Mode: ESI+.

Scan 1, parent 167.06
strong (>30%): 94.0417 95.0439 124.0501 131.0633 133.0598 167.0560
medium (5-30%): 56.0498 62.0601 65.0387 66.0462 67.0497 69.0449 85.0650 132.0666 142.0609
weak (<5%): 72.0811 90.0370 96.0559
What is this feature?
Low-mass fragments fit 85.0650 C5H9O+, 65.0387 C5H5+, 62.0601 C2H8NO+, 56.0498 C3H6N+. No formula scored well. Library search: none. It comes off at 461 s.

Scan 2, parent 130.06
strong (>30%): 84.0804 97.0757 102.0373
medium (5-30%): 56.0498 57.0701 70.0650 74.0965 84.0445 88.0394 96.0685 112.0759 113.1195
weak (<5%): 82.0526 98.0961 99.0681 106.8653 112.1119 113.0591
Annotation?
Low-mass fragments fit 88.0394 C3H6NO2+, 84.0445 C4H6NO+, 56.0498 C3H6N+. No formula scored well. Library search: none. It comes off at 451 s.

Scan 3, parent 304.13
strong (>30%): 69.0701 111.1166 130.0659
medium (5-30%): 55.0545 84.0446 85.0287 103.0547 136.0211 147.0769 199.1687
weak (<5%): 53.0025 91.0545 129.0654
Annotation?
Low-mass fragments fit 111.1166 C8H15+, 103.0547 C8H7+, 85.0287 C4H5O2+, 84.0446 C4H6NO+, 69.0701 C5H9+, 55.0545 C4H7+. No formula scored well. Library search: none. It comes off at 457 s.

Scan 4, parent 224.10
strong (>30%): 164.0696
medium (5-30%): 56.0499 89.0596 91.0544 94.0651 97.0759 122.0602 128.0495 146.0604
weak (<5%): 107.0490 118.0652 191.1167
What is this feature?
Low-mass fragments fit 97.0759 C5H9N2+, 94.0651 C6H8N+, 89.0596 C4H9O2+, 56.0499 C3H6N+. No formula scored well. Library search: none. It comes off at 454 s.

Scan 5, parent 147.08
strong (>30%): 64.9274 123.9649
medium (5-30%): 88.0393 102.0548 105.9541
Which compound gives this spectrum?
Reads as inorganic or metal-containing ion. (p = 0.80). It comes off at 458 s.

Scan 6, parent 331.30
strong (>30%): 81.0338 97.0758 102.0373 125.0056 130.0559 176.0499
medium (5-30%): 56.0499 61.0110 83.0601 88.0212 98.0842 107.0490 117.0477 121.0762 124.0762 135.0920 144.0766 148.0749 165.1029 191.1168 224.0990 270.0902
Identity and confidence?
Low-mass fragments fit 124.0762 C7H10NO+, 121.0762 C7H9N2+, 107.0490 C7H7O+, 97.0758 C5H9N2+, 83.0601 C4H7N2+, 81.0338 C5H5O+, 56.0499 C3H6N+. No formula scored well. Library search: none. It comes off at 457 s.

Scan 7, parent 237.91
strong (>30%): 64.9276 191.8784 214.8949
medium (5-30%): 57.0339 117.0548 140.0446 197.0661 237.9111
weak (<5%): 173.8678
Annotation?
Reads as inorganic or metal-containing ion. (p = 0.80). It comes off at 454 s.

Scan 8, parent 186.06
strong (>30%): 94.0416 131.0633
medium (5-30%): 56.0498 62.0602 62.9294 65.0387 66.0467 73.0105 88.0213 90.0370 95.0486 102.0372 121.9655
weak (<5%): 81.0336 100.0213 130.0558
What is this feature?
Low-mass fragments fit 65.0387 C5H5+, 62.0602 C2H8NO+, 56.0498 C3H6N+. No formula scored well. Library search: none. It comes off at 461 s.

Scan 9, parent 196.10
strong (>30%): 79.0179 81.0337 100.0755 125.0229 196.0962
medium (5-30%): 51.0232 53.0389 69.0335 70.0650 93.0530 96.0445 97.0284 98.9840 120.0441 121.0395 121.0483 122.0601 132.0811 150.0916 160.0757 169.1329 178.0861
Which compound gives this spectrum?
No formula scored well. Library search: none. It comes off at 460 s.

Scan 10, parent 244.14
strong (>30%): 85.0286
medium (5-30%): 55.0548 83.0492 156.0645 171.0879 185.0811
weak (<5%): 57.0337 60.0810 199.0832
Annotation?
Low-mass fragments fit 171.0879 C6H11N4O2+. No formula scored well. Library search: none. It comes off at 459 s.

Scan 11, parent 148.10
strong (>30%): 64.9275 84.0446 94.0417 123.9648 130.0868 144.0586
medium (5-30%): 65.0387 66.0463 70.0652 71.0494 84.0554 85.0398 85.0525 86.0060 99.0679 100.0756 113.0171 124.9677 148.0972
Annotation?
No formula scored well. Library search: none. It comes off at 460 s.

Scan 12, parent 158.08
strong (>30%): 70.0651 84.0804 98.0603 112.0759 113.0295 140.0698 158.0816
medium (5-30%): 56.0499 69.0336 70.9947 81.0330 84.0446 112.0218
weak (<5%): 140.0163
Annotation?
Low-mass fragments fit 112.0759 C6H10NO+, 98.0603 C5H8NO+, 84.0804 C5H10N+, 84.0446 C4H6NO+, 70.0651 C4H8N+, 69.0336 C4H5O+, 56.0499 C3H6N+. Often a marker: 84.0804 (lysine or pipecolate immonium), 84.0446 (glutamate or glutamine fragment), 70.0651 (proline immonium); isomers are possible. No formula scored well. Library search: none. It comes off at 455 s.

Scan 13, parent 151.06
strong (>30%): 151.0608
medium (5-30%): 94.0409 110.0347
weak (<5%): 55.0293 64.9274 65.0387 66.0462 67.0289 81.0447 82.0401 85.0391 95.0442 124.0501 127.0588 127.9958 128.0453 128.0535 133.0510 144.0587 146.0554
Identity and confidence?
Low-mass fragments fit 133.0510 C6H5N4+, 124.0501 C5H6N3O+, 110.0347 C4H4N3O+, 82.0401 C3H4N3+, 55.0293 C2H3N2+. No formula scored well. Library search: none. It comes off at 455 s.

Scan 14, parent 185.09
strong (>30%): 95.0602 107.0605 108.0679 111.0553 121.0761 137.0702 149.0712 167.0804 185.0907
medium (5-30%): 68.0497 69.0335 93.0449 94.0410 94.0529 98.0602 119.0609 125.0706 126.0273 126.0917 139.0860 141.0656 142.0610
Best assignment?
Low-mass fragments fit 142.0610 C5H8N3O2+, 141.0656 C6H9N2O2+, 125.0706 C6H9N2O+, 111.0553 C5H7N2O+, 95.0602 C5H7N2+. No formula scored well. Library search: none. It comes off at 455 s.

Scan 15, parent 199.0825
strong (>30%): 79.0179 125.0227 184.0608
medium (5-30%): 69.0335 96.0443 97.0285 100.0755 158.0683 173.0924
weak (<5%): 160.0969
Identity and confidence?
Low-mass fragments fit 100.0755 C5H10NO+, 96.0443 C5H6NO+, 79.0179 C5H3O+, 69.0335 C4H5O+. No formula scored well. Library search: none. It comes off at 459 s.

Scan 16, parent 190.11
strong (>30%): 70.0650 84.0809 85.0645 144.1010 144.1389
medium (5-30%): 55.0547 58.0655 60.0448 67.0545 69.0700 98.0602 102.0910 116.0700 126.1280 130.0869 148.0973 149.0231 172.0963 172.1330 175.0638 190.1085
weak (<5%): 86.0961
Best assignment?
Low-mass fragments fit 126.1280 C8H16N+, 84.0809 C5H10N+, 70.0650 C4H8N+, 69.0700 C5H9+, 67.0545 C5H7+, 58.0655 C3H8N+, 55.0547 C4H7+. Often a marker: 84.0809 (lysine or pipecolate immonium), 70.0650 (proline immonium); isomers are possible. No formula scored well. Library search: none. It comes off at 457 s.

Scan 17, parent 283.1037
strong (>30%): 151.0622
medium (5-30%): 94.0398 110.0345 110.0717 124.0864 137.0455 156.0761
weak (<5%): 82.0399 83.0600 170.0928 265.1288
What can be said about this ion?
Low-mass fragments fit 137.0455 C5H5N4O+, 110.0717 C5H8N3+, 110.0345 C4H4N3O+, 94.0398 C4H4N3+. No formula scored well. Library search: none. It comes off at 455 s.

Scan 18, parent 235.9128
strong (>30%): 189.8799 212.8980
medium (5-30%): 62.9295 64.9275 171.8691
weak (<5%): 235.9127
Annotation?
Reads as inorganic or metal-containing ion. (p = 0.80). It comes off at 459 s.

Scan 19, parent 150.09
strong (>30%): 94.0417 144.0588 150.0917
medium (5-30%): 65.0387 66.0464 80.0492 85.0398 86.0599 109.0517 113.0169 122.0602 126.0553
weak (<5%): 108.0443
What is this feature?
Low-mass fragments fit 122.0602 C7H8NO+, 108.0443 C6H6NO+, 86.0599 C4H8NO+, 80.0492 C5H6N+, 65.0387 C5H5+. No formula scored well. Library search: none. It comes off at 452 s.

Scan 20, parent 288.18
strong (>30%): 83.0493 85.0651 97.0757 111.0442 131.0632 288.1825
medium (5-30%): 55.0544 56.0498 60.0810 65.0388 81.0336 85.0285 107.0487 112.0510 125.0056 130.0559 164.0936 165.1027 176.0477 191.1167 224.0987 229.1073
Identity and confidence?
Low-mass fragments fit 165.1027 C9H13N2O+, 164.0936 C7H10N5+, 112.0510 C4H6N3O+, 111.0442 C6H7O2+, 97.0757 C5H9N2+, 85.0651 C5H9O+, 85.0285 C4H5O2+, 83.0493 C5H7O+, 81.0336 C5H5O+, 65.0388 C5H5+, 60.0810 C3H10N+, 56.0498 C3H6N+, 55.0544 C4H7+. No formula scored well. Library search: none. It comes off at 461 s.

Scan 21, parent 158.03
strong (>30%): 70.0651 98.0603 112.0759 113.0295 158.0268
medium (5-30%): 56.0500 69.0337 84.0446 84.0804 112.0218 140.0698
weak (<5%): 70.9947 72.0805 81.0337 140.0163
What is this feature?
No formula scored well. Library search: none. It comes off at 454 s.

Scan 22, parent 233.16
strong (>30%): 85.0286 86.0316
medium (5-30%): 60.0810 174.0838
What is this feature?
Low-mass fragments fit 60.0810 C3H10N+. No formula scored well. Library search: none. It comes off at 455 s.

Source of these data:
Organism: Homo sapiens
Mass spectrometer: Q Exactive
Sample metadata: method: pHILIC, Q Exactive, positive mode MS/MS; smoking: NonSmoker; extract: chloroform/methanol/water (1:3:1); material: urine; clinical group: resistant hypertension patients
Data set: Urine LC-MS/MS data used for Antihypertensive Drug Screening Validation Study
